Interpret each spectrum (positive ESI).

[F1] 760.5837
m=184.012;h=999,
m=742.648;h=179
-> Ion formula probably C42H83NO8P+. A better scan would help confirm this. RT 41.8 min.

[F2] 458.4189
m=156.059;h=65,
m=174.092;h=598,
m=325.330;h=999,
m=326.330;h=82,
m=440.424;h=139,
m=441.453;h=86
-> The ion is C27H56NO4+. A better scan would help confirm this. RT 41.8 min.

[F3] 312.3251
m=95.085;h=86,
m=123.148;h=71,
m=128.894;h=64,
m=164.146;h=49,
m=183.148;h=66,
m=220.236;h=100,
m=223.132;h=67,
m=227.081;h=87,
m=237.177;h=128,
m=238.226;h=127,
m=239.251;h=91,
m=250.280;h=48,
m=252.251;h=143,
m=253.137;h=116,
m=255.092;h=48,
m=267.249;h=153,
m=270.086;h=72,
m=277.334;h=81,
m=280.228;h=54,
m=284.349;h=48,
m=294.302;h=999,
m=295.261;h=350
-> The ion is C20H42NO+. A better scan would help confirm this. Much of the strong signal is not assigned to this ion. RT 41.8 min.

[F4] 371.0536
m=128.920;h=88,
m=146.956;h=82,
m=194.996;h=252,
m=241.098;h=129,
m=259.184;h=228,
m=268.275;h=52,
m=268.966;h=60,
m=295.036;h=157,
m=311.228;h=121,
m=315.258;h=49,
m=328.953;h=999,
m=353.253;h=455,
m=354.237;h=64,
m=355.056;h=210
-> Reads as metal adduct ion. A better scan would help confirm this. RT 41.9 min.

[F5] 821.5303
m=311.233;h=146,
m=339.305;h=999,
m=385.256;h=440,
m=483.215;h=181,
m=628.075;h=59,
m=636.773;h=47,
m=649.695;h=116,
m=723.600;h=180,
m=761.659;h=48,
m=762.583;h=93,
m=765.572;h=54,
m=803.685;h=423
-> Ion formula probably C46H78O10P+. A better scan would help confirm this. RT 41.9 min.

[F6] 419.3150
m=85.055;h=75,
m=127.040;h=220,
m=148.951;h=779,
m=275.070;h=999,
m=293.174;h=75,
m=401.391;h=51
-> Ion formula probably C26H43O4+. A better scan would help confirm this. Much of the strong signal is not assigned to this ion. RT 42.1 min.

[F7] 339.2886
m=93.070;h=23 <C7H9+>,
m=95.085;h=120 <C7H11+>,
m=97.065;h=18 <C6H9O+>,
m=97.101;h=91 <C7H13+>,
m=107.086;h=33 <C8H11+>,
m=109.101;h=84 <C8H13+>,
m=111.081;h=16 <C7H11O+>,
m=111.117;h=48 <C8H15+>,
m=121.101;h=93 <C9H13+>,
m=123.117;h=36 <C9H15+>,
m=125.096;h=21 <C8H13O+>,
m=135.117;h=100 <C10H15+>,
m=137.133;h=17 <C10H17+>,
m=139.112;h=21 <C9H15O+>,
m=149.133;h=61 <C11H17+>,
m=151.148;h=18 <C11H19+>,
m=153.127;h=16 <C10H17O+>,
m=163.148;h=31 <C12H19+>,
m=177.164;h=16 <C13H21+>,
m=247.242;h=45 <C18H31+ loss of C3H8O3>,
m=265.253;h=59 <C18H33O+ loss of C3H6O2>,
m=339.290;h=999 <precursor>
-> Likely formula C21H40O4 ([M+H-H2O]+, ion C21H39O3+). RT 42.1 min.

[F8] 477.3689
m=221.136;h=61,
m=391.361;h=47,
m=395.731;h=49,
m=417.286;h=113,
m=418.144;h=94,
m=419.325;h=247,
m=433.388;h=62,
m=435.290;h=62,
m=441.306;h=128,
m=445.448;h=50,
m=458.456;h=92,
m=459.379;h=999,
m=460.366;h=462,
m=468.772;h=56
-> Ion formula probably C28H49N2O4+. A better scan would help confirm this. RT 42.2 min.

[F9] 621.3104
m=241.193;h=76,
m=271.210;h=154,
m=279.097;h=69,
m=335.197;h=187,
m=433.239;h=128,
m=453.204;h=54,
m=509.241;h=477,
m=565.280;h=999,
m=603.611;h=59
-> The ion is C33H51O7P2+. A better scan would help confirm this. RT 42.2 min.

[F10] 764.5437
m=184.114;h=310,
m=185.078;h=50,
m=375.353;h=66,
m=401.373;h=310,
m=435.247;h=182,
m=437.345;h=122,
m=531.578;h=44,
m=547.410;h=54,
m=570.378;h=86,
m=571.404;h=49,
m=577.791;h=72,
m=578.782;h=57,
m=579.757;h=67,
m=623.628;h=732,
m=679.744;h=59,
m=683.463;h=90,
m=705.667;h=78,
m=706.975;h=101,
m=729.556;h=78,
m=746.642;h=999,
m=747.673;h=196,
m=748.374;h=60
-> Ion formula probably C40H79NO10P+. A better scan would help confirm this. Much of the strong signal is not assigned to this ion. RT 42.3 min.

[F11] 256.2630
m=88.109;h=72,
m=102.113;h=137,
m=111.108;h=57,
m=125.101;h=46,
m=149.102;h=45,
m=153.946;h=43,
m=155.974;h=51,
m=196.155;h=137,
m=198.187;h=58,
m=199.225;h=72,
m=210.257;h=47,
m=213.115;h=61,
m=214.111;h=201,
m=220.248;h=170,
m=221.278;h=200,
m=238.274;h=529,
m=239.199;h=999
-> Ion formula probably C16H34NO+. Much of the strong signal is not assigned to this ion. RT 42.4 min.

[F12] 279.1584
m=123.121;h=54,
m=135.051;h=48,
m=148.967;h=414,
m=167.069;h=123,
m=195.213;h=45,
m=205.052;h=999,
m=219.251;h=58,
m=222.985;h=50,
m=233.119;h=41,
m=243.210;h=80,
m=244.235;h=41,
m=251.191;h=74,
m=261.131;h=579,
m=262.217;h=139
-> The ion is C16H23O4+. A better scan would help confirm this. Much of the strong signal is not assigned to this ion. RT 42.4 min.

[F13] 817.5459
m=184.052;h=61,
m=185.065;h=45 <C5H13O7+>,
m=313.280;h=52,
m=415.279;h=45 <C21H39N2O6+>,
m=433.274;h=999 <C29H37O3+>,
m=437.287;h=76,
m=455.218;h=48 <C25H31N2O6+>,
m=487.336;h=75 <C25H47N2O7+>,
m=505.268;h=292,
m=576.345;h=94 <C34H46N3O5+>,
m=631.790;h=48,
m=632.513;h=175,
m=645.582;h=85,
m=732.530;h=45 <C45H70N3O5+ loss of C3H3NO2>,
m=743.891;h=40,
m=757.774;h=42,
m=772.546;h=95,
m=799.596;h=447,
m=800.647;h=163
-> Likely formula C48H69N3O7 ([M+NH4]+, ion C48H73N4O7+). Another ion of the same compound would help confirm this. RT 42.4 min.

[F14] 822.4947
m=325.117;h=97,
m=326.195;h=46 <C17H28NO5+>,
m=368.147;h=230 <C18H24O8+•>,
m=369.170;h=146 <C22H25O5+>,
m=382.203;h=86 <C23H28NO4+>,
m=383.147;h=101 <C22H23O6+>,
m=386.148;h=204,
m=387.171;h=109,
m=586.368;h=415,
m=587.365;h=999 <C27H55O13+>,
m=588.472;h=53,
m=589.567;h=42,
m=604.406;h=208 <C31H58NO10+>,
m=605.393;h=409 <C34H55NO8+•>,
m=766.589;h=106,
m=767.482;h=487 <C41H69NO12+•>
-> Ion formula probably C44H72NO13+. A better scan would help confirm this. RT 42.5 min.

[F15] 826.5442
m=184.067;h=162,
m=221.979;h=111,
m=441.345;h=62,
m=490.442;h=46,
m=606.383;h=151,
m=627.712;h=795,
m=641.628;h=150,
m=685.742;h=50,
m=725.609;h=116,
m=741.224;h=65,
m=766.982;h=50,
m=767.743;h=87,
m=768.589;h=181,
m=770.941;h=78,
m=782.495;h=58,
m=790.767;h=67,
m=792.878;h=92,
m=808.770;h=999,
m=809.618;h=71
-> Ion formula probably C41H81NO13P+. Another ion of the same compound would help confirm this. Much of the strong signal is not assigned to this ion. RT 42.5 min.

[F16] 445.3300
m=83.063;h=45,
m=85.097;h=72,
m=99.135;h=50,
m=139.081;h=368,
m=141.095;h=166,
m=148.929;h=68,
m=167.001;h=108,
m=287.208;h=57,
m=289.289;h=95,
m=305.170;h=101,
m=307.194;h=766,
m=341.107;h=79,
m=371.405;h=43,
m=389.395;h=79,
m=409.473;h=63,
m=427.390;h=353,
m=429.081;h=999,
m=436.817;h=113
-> Ion formula probably C28H45O4+. A better scan would help confirm this. Much of the strong signal is not assigned to this ion. RT 42.5 min.

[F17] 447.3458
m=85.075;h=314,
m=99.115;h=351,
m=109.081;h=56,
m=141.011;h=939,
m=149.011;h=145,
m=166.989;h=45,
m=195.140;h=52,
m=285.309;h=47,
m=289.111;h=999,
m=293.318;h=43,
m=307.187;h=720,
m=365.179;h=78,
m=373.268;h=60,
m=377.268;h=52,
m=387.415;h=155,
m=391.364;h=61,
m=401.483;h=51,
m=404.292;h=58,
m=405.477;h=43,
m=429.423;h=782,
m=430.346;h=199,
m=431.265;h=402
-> Ion formula probably C28H47O4+. Much of the strong signal is not assigned to this ion. RT 42.6 min.

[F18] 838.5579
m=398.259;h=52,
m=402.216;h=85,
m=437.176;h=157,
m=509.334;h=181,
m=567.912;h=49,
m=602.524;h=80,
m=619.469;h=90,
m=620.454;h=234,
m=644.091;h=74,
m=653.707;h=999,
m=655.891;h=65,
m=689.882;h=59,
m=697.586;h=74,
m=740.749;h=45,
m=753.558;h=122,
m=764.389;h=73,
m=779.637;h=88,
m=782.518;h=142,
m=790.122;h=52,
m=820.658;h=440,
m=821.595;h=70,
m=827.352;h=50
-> Ion formula probably C46H81NO10P+. A better scan would help confirm this. Much of the strong signal is not assigned to this ion. RT 42.6 min.

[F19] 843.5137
m=120.966;h=411,
m=195.003;h=90 <C3H9NaO6P+>,
m=339.290;h=879 <C21H39O3+>,
m=361.272;h=94 <C21H38NaO3+>,
m=385.274;h=628 <C25H37O3+>,
m=407.256;h=810,
m=459.248;h=510 <C21H41NaO7P+>,
m=487.222;h=60 <C25H37NaO6P+>,
m=505.233;h=999
-> Ion formula probably C46H77NaO10P+. RT 42.6 min.

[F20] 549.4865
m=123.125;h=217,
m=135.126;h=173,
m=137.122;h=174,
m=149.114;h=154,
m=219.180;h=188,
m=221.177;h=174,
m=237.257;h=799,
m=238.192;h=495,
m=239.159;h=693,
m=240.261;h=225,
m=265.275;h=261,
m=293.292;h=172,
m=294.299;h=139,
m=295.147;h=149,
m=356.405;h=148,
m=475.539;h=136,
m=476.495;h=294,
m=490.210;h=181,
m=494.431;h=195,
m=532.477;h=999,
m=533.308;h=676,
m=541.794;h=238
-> The ion is C35H65O4+. A better scan would help confirm this. Much of the strong signal is not assigned to this ion. RT 42.6 min.

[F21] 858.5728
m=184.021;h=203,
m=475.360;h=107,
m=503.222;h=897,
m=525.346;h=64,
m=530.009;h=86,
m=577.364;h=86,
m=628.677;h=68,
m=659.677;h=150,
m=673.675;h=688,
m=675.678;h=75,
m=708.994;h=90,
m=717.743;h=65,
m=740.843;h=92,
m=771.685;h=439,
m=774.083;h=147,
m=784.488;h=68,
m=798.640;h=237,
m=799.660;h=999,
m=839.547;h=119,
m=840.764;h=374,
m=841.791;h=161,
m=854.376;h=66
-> Ion formula probably C48H81N3O8P+. Another ion of the same compound would help confirm this. Much of the strong signal is not assigned to this ion. RT 42.7 min.

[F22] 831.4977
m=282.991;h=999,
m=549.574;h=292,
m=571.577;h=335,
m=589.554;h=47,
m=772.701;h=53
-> Ion formula probably C41H77NaO13P+. A better scan would help confirm this. RT 42.7 min.

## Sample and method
Sample origin: Homo sapiens
MS platform: LTQ Orbitrap Velos
Material: Calu-3 2B4 cells
Method: lipidomics, positive mode
Time: 12 hours
Treatment: MERS-CoV expressing RFP infection
Project: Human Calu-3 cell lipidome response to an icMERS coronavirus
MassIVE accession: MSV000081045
